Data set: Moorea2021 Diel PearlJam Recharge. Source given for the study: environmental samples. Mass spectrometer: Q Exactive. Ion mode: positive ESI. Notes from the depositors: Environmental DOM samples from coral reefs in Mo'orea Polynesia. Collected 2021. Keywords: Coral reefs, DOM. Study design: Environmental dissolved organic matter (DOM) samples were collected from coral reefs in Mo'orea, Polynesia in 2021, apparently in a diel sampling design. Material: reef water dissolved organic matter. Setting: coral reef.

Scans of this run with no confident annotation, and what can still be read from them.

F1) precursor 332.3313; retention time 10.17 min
{"peaks": [[91.0543,0.35,"C7H7+"],[240.2687,0.23,"C16H34N+ (loss of C7H8)"],[332.3313,1.00,"C23H42N+ precursor"]]}
What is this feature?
Benzyl-dimethyl-tetradecylammonium, CCCCCCCCCCCCCC[N+](C)(C)Cc1ccccc1 or a close isomer (C23H42N, [M]+). Class: Benzene and substituted derivatives.
Possible structures for C23H42N [M]+ (probability): Benzyl-dimethyl-tetradecylammonium, CCCCCCCCCCCCCC[N+](C)(C)Cc1ccccc1, p=0.97 | none of these, p=0.03

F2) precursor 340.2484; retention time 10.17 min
{"peaks": [[95.0856,0.15,"C7H11+"],[101.0598,0.36,"C5H9O2+"],[105.0336,0.34,"C7H5O+"],[107.0856,0.15,"C8H11+"],[109.1012,0.12,"C8H13+"],[123.1168,0.18,"C9H15+"],[125.0963,0.12,"C8H13O+"],[133.1012,0.12,"C10H13+"],[161.0598,0.13,"C10H9O2+"],[161.0962,1.00,"C11H13O+"],[163.0755,0.50,"C10H11O2+"],[163.1331,0.44,"C8H19O3+"],[170.1175,0.14,"C9H16NO2+"],[223.0968,0.18],[273.1851,0.12,"C18H25O2+ (loss of CH9NO2)"],[277.2159,0.20,"C18H29O2+ (loss of CH5NO2)"],[278.2204,0.22],[305.2115,0.20,"C19H29O3+ (loss of H2O + NH3)"]]}
What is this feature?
Likely formula C19H30O4 ([M+NH4]+, ion C19H34NO4+). A better scan would help confirm this.

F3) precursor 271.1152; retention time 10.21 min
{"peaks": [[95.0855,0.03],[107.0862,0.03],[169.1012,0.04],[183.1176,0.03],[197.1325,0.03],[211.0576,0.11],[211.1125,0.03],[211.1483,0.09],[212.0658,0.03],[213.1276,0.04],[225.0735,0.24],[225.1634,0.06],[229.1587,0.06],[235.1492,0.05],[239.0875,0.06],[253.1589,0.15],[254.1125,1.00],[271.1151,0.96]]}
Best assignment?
Losses from the precursor: C2H6O to 225.0735. Ranked ion formulas (unconfirmed): C17H19OS+, score 0.69. If C17H19OS+: fragment formulas: 225.0735 C15H13S+, 211.1483 C16H19+, 211.0576 C14H11S+, 169.1012 C13H13+.

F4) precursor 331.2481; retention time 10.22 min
{"peaks": [[83.0857,0.30,"C6H11+"],[85.0649,0.55,"C5H9O+"],[95.0856,0.42,"C7H11+"],[97.1014,0.36,"C7H13+"],[98.9842,0.36],[101.0599,0.34,"C5H9O2+"],[103.0754,0.87,"C5H11O2+"],[109.1013,0.64,"C8H13+"],[111.0442,0.94,"C6H7O2+"],[115.0755,0.62,"C6H11O2+"],[129.0547,0.84,"C6H9O3+"],[143.0704,0.65,"C7H11O3+"],[147.0652,0.27,"C6H11O4+"],[155.1067,0.72,"C9H15O2+"],[161.0811,0.60,"C7H13O4+"],[173.1175,1.00,"C9H17O3+"],[281.2114,0.45,"C17H29O3+ (loss of CH6O2)"],[313.2176,0.42]]}
What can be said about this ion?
Likely formula C18H34O5 ([M+H]+, ion C18H35O5+).

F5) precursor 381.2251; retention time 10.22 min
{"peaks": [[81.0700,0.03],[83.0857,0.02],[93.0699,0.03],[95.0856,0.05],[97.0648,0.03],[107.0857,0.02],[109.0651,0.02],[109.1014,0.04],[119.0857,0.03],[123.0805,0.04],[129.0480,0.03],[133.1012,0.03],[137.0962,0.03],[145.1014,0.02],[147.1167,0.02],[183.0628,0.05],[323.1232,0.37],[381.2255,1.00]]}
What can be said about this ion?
Composition C19H34NaO6+; not identified further. This ion alone may not settle the call.

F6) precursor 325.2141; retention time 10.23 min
{"peaks": [[81.0700,0.20,"C6H9+"],[85.0650,0.82,"C5H9O+"],[86.0684,0.24],[95.0856,0.22,"C7H11+"],[107.0856,0.17,"C8H11+"],[109.1014,0.24,"C8H13+"],[119.0857,0.17,"C9H11+"],[131.1069,1.00,"C7H15O2+"],[177.1644,0.13,"C13H21+"],[178.1675,0.25],[209.1171,0.45],[213.0889,0.90,"C7H18O5P+"],[237.1123,0.38],[272.2096,0.29],[280.1992,0.14],[290.2199,0.23],[307.1717,0.17],[325.2148,0.14,"C15H34O5P+ precursor"]]}
Annotation?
Tentative composition C15H34O5P+. A better scan would help confirm this.

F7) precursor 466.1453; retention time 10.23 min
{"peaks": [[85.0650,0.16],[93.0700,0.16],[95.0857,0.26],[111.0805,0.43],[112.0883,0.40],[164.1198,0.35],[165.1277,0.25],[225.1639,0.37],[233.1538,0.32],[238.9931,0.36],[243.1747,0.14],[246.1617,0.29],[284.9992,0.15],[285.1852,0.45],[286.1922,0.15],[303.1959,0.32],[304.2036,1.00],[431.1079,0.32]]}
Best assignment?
Losses from the precursor: H2O + NH3 to 431.1079. Fragments with one fitting formula: 165.1277 C11H17O+, 111.0805 C7H11O+, 95.0857 C7H11+, 93.0700 C7H9+, 85.0650 C5H9O+.

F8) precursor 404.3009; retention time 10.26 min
{"peaks": [[81.0702,0.31,"C6H9+"],[85.0651,0.16,"C5H9O+"],[95.0856,0.20,"C7H11+"],[97.0651,0.12,"C6H9O+"],[99.0806,0.19,"C6H11O+"],[107.0855,0.15,"C8H11+"],[111.0440,0.23,"C6H7O2+"],[113.0597,0.37,"C6H9O2+"],[121.1013,0.19,"C9H13+"],[137.0962,0.12,"C9H13O+"],[139.1118,0.62,"C9H15O+"],[143.0701,0.14,"C7H11O3+"],[153.0909,0.13,"C9H13O2+"],[157.1226,0.55,"C9H17O2+"],[161.0807,0.15,"C7H13O4+"],[269.1750,1.00],[287.1858,0.21,"C15H27O5+"],[372.2233,0.48]]}
Annotation?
Tentative composition C21H42NO6+. A better scan would help confirm this.

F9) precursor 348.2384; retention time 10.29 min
{"peaks": [[81.0702,0.21,"C6H9+"],[95.0855,0.17,"C7H11+"],[109.1013,0.12,"C8H13+"],[111.0441,0.19,"C6H7O2+"],[115.0755,0.14,"C6H11O2+"],[117.0547,0.13,"C5H9O3+"],[123.1169,0.12,"C9H15+"],[129.0550,0.10,"C6H9O3+"],[139.1115,0.13,"C9H15O+"],[143.0702,0.09,"C7H11O3+"],[145.0861,1.00,"C7H13O3+"],[159.1018,0.14,"C8H15O3+"],[161.0818,0.10,"C7H13O4+"],[213.1480,0.18,"C12H21O3+"],[247.2422,0.09],[313.2181,0.11],[330.3153,0.15],[331.2304,0.47]]}
Annotation?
Likely formula C17H30O6 ([M+NH4]+, ion C17H34NO6+). A better scan would help confirm this.

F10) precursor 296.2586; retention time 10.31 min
{"peaks": [[79.0544,0.04],[81.0701,0.03],[83.0857,0.08,"C6H11+"],[93.0699,0.05,"C7H9+"],[97.1012,0.40,"C7H13+"],[107.0855,0.19,"C8H11+"],[109.1012,0.02],[111.0805,0.02],[117.0698,0.01],[125.0961,0.68,"C8H13O+"],[135.0804,0.19,"C9H11O+"],[143.1066,0.02],[153.0910,0.19,"C9H13O2+"],[157.1224,0.08,"C9H17O2+"],[167.1066,0.01],[171.1016,0.04],[185.1172,0.09],[203.1277,1.00]]}
Annotation?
Composition C18H34NO2+; not identified further.

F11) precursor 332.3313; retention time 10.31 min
{"peaks": [[81.0702,0.03,"C6H9+"],[85.0648,0.02],[91.0543,0.29,"C7H7+"],[95.0858,0.03,"C7H11+"],[109.1014,0.01,"C8H13+"],[111.0441,0.02],[113.0594,0.02],[129.0545,0.02],[135.1170,0.04,"C10H15+"],[149.0601,0.02],[153.1275,0.05],[163.1327,0.02],[171.1377,0.03],[240.2689,0.18,"C16H34N+ (loss of C7H8)"],[283.1912,0.02],[297.1859,0.02],[315.1953,0.03],[332.3315,1.00,"C23H42N+ precursor"]]}
What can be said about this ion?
Likely Benzyl-dimethyl-tetradecylammonium, CCCCCCCCCCCCCC[N+](C)(C)Cc1ccccc1 or a close isomer (C23H42N, [M]+).
Possible structures for C23H42N [M]+ (probability): Benzyl-dimethyl-tetradecylammonium, CCCCCCCCCCCCCC[N+](C)(C)Cc1ccccc1, p=0.32 | none of these, p=0.68

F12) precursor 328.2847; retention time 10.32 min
{"peaks": [[81.0701,0.06,"C6H9+"],[83.0857,0.07,"C6H11+"],[95.0856,0.15,"C7H11+"],[97.1013,0.06,"C7H13+"],[109.1013,0.12,"C8H13+"],[111.0806,0.03],[119.0856,0.05,"C9H11+"],[133.1012,0.05,"C10H13+"],[135.1167,0.03],[137.0962,0.03],[147.1169,0.03],[151.1481,0.03],[175.1483,0.28,"C13H19+"],[193.1588,0.21],[211.1694,0.11,"C13H23O2+"],[212.2008,0.03],[228.1961,1.00,"C13H26NO2+"],[229.1799,0.04,"C13H25O3+ (loss of C6H13N)"]]}
Identity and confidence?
Composition C19H38NO3+; not identified further. A better scan would help confirm this.

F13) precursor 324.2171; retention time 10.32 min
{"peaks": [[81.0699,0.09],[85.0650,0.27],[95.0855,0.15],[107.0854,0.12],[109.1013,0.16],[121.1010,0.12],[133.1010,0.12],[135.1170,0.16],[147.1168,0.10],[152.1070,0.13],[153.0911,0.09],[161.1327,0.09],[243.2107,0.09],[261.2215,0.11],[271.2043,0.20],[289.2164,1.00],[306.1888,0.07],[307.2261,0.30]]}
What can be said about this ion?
Tentative composition C18H30NO4+. This spectrum alone may not be enough to confirm it.

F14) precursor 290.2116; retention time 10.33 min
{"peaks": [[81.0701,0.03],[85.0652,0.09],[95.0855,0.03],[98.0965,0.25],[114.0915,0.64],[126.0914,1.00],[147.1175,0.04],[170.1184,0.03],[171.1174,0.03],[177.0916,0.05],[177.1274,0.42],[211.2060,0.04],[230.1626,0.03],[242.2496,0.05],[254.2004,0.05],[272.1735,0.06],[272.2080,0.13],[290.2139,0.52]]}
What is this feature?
Ranked ion formulas (unconfirmed): C18H28NO2+, score 0.79. If right, neutral C18H27NO2, [M+H]+. If C18H28NO2+: fragment formulas: 177.1274 C12H17O+, 177.0916 C11H13O2+, 147.1175 C11H15+, 126.0914 C7H12NO+, 114.0915 C6H12NO+, 98.0965 C6H12N+, 85.0652 C5H9O+.

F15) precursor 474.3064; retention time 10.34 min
{"peaks": [[93.0702,0.22,"C7H9+"],[95.0857,0.24,"C7H11+"],[107.0857,0.53,"C8H11+"],[109.1015,0.20,"C8H13+"],[121.1011,0.36,"C9H13+"],[131.0854,0.41,"C10H11+"],[149.0963,0.76,"C10H13O+"],[153.0912,0.20,"C9H13O2+"],[167.1066,0.46,"C10H15O2+"],[169.1226,0.21,"C10H17O2+"],[195.1381,0.21,"C12H19O2+"],[197.1174,0.20,"C11H17O3+"],[215.1285,0.64,"C11H19O4+"],[249.0137,0.20],[253.1796,0.33,"C15H25O3+"],[295.0197,0.21],[429.2492,1.00,"C22H37O8+ (loss of C2H7N)"],[474.3082,0.65,"C24H44NO8+ precursor"]]}
What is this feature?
Tentative composition C24H44NO8+. This spectrum alone may not be enough to confirm it.

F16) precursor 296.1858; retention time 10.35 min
{"peaks": [[81.0701,0.60,"C6H9+"],[83.0857,0.31,"C6H11+"],[93.0700,0.36,"C7H9+"],[95.0856,0.56,"C7H11+"],[97.1013,0.21,"C7H13+"],[107.0856,0.35,"C8H11+"],[109.1012,0.34,"C8H13+"],[121.1012,0.44,"C9H13+"],[123.1168,0.23,"C9H15+"],[125.0961,0.22,"C8H13O+"],[135.1168,0.42,"C10H15+"],[141.1274,0.36,"C9H17O+"],[153.1274,0.63,"C10H17O+"],[203.1277,0.26,"C10H19O4+ (loss of C6H7N)"],[233.2264,0.20],[243.2109,0.20],[261.2214,0.36],[279.2319,1.00]]}
Which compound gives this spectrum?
Composition C16H26NO4+; not identified further.
Possible structures for C16H22O4 [M+NH4]+ (probability): 10-oxo-10-phenoxydecanoic acid, O=C(O)CCCCCCCCC(=O)Oc1ccccc1, p=0.27 | bis(prop-1-ynyl) decanedioate, CC#COC(=O)CCCCCCCCC(=O)OC#CC, p=0.06 | none of these, p=0.67

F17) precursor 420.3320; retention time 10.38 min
{"peaks": [[81.0703,0.19,"C6H9+"],[85.0650,0.31,"C5H9O+"],[93.0700,0.18,"C7H9+"],[95.0855,0.25,"C7H11+"],[107.0859,0.15,"C8H11+"],[109.1015,0.19,"C8H13+"],[113.0597,0.49,"C6H9O2+"],[121.1015,0.17,"C9H13+"],[125.0964,0.15,"C8H13O+"],[127.0754,0.66,"C7H11O2+"],[163.1482,0.28,"C12H19+"],[181.1586,0.23,"C12H21O+"],[199.1330,1.00,"C11H19O3+"],[199.1691,0.33,"C12H23O2+"],[275.1833,0.21],[293.2116,0.32],[311.2219,0.49],[356.2797,0.32,"C20H38NO4+ (loss of C2H8O2)"]]}
Identity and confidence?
Tentative composition C22H46NO6+.

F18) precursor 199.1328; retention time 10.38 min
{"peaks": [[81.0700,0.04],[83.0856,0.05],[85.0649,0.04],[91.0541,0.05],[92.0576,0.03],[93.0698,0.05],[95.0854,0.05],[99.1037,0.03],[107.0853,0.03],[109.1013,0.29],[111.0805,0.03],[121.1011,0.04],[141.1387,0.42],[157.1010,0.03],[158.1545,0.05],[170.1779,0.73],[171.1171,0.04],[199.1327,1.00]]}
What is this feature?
Composition C11H19O3+; not identified further.

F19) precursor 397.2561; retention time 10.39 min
{"peaks": [[81.0701,0.05,"C6H9+"],[89.0599,0.08,"C4H9O2+"],[93.0701,0.04,"C7H9+"],[95.0491,0.03,"C6H7O+"],[95.0856,0.05,"C7H11+"],[107.0855,0.05,"C8H11+"],[109.1015,0.05,"C8H13+"],[119.0859,0.03,"C9H11+"],[126.0913,0.05],[133.0860,0.05,"C6H13O3+"],[227.1072,0.09],[255.1375,0.04],[270.1622,0.04],[353.2694,0.04],[365.2303,0.63,"C19H34NaO5+ (loss of CH4O)"],[379.2686,0.04],[379.3154,0.11],[397.2564,1.00,"C20H38NaO6+ precursor"]]}
What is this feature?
Likely formula C20H38O6 ([M+Na]+, ion C20H38NaO6+).

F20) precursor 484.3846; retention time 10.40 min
{"peaks": [[83.0858,0.03],[85.1014,0.21,"C6H13+"],[87.0442,0.03],[89.0598,1.00,"C4H9O2+"],[99.1169,0.03],[107.0703,0.02],[117.0910,0.04],[133.0860,0.54,"C6H13O3+"],[141.1638,0.03],[177.1123,0.15,"C8H17O4+"],[185.1906,0.02],[221.1380,0.03],[229.2164,0.06,"C14H29O2+"],[239.1486,0.03],[273.2428,0.04],[283.1754,0.02],[327.2016,0.10,"C14H31O8+"],[467.3582,0.14,"C24H51O8+ (loss of NH3)"]]}
What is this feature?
[M+NH4]+ of C24H50O8; a weak lead is CCCCCCCCCCOCCOCCOCCOCCOCCOCCOCCO or something close to it. Class: Organooxygen compounds.
Possible structures for C24H50O8 [M+NH4]+ (probability): CCCCCCCCCCOCCOCCOCCOCCOCCOCCOCCO, p=0.66 | none of these, p=0.34

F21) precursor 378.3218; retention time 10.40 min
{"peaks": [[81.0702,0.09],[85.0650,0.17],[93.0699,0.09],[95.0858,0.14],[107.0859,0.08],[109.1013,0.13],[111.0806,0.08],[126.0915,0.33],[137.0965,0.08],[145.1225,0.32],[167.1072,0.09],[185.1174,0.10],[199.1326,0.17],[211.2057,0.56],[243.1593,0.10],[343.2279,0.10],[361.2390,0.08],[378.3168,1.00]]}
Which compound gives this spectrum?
Fragments with one fitting formula: 167.1072 C10H15O2+, 145.1225 C8H17O2+, 137.0965 C9H13O+, 126.0915 C7H12NO+, 111.0806 C7H11O+, 109.1013 C8H13+, 107.0859 C8H11+, 95.0858 C7H11+, 93.0699 C7H9+, 85.0650 C5H9O+, 81.0702 C6H9+. Ranked ion formulas (unconfirmed): C20H44NO5+, score 0.47.

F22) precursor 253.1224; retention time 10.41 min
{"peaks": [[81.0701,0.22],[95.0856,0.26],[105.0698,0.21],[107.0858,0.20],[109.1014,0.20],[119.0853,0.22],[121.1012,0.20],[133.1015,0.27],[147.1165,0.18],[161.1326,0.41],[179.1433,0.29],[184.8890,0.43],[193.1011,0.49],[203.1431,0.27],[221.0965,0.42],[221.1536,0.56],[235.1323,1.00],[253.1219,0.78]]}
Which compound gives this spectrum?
Composition C17H17O2+; not identified further. A better scan would help confirm this.

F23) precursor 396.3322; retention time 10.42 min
{"peaks": [[81.0701,0.02],[83.0857,0.02],[85.1013,0.16,"C6H13+"],[87.0443,0.02],[89.0598,1.00,"C4H9O2+"],[95.0855,0.02],[107.0704,0.02],[114.0915,0.01],[123.1168,0.02],[133.0860,0.71,"C6H13O3+"],[151.0967,0.06,"C6H15O4+"],[152.1071,0.02],[177.1123,0.11,"C8H17O4+"],[186.1492,0.02],[195.1229,0.05,"C8H19O5+"],[229.2157,0.01],[239.1491,0.65,"C10H23O6+"],[379.3057,0.19,"C20H43O6+ (loss of NH3)"]]}
Identity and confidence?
[M+NH4]+ of C20H42O6; a weak lead is 2-[2-[2-[2-(2-decoxyethoxy)ethoxy]ethoxy]ethoxy]ethanol, CCCCCCCCCCOCCOCCOCCOCCOCCO or something close to it. Class: Organooxygen compounds.
Possible structures for C20H42O6 [M+NH4]+ (probability): 2-[2-[2-[2-(2-decoxyethoxy)ethoxy]ethoxy]ethoxy]ethanol, CCCCCCCCCCOCCOCCOCCOCCOCCO, p=0.50 | CCCCC(C)CCCCOCCOCCOCCOCCOCCO, p=0.06 | CCCCCCC(C)CCOCCOCCOCCOCCOCCO, p=0.05 | CC(C)CCCCCCCOCCOCCOCCOCCOCCO, p=0.04 | CCCCCC(C)CCCOCCOCCOCCOCCOCCO, p=0.04 | none of these, p=0.31

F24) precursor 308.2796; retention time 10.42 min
{"peaks": [[85.1013,0.14,"C6H13+"],[89.0598,0.75],[107.0703,0.05,"C4H11O3+"],[133.0859,0.16],[151.0965,1.00,"C6H15O4+"],[291.2530,0.07,"C16H35O4+ (loss of NH3)"]]}
What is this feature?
[M+NH4]+ of C16H34O4; a weak lead is 2-[2-(2-decoxyethoxy)ethoxy]ethanol, CCCCCCCCCCOCCOCCOCCO or something close to it.
Possible structures for C16H34O4 [M+NH4]+ (probability): 2-[2-(2-decoxyethoxy)ethoxy]ethanol, CCCCCCCCCCOCCOCCOCCO, p=0.56 | 2-[2-[2-(8-methylnonoxy)ethoxy]ethoxy]ethanol, CC(C)CCCCCCCOCCOCCOCCO, p=0.11 | none of these, p=0.33

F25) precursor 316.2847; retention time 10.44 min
{"peaks": [[81.0701,0.02],[88.0758,0.50,"C4H10NO+"],[95.0854,0.03],[106.0863,1.00,"C4H12NO2+"],[109.1015,0.02],[113.0598,0.01],[116.0707,0.02],[137.0956,0.01],[153.0905,0.01],[155.1062,0.01],[161.1316,0.01],[214.1804,0.02],[249.1852,0.02],[255.2320,0.21,"C16H31O2+ (loss of C2H7NO)"],[267.1933,0.01],[298.1848,0.01],[298.2741,0.04],[316.2829,0.19,"C18H38NO3+ precursor"]]}
Best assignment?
[M+H]+ of C18H37NO3; a weak lead is N,N-bis(2-hydroxyethyl)tetradecanamide, CCCCCCCCCCCCCC(=O)N(CCO)CCO or something close to it.
Possible structures for C18H37NO3 [M+H]+ (probability): N,N-bis(2-hydroxyethyl)tetradecanamide, CCCCCCCCCCCCCC(=O)N(CCO)CCO, p=0.54 | none of these, p=0.46
